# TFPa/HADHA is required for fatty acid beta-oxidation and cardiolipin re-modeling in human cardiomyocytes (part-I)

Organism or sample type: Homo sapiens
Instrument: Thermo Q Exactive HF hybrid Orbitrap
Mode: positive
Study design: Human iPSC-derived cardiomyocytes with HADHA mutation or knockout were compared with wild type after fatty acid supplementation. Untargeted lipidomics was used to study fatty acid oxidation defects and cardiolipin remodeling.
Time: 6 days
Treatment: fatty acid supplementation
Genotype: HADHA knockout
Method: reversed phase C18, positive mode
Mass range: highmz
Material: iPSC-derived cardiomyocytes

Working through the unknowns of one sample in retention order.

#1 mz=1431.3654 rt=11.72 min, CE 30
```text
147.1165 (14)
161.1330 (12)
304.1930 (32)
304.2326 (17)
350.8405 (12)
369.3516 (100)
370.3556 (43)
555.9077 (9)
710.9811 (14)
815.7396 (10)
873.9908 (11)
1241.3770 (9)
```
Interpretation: Low-mass fragments fit 161.1330 C12H17+, 147.1165 C11H15+.

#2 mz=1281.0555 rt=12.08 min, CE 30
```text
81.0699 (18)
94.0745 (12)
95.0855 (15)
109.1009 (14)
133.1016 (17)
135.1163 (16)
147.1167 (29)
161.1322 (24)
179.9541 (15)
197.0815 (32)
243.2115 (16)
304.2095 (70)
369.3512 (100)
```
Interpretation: Low-mass fragments fit 161.1322 C12H17+, 147.1167 C11H15+, 135.1163 C10H15+, 133.1016 C10H13+, 109.1009 C8H13+, 95.0855 C7H11+, 81.0699 C6H9+.

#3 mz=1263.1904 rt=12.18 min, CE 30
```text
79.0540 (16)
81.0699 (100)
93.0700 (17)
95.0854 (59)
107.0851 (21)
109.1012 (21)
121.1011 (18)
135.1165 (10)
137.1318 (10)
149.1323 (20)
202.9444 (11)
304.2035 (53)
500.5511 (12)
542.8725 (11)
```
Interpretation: Low-mass fragments fit 149.1323 C11H17+, 137.1318 C10H17+, 135.1165 C10H15+, 121.1011 C9H13+, 109.1012 C8H13+, 107.0851 C8H11+, 95.0854 C7H11+, 93.0700 C7H9+, 81.0699 C6H9+, 79.0540 C6H7+.
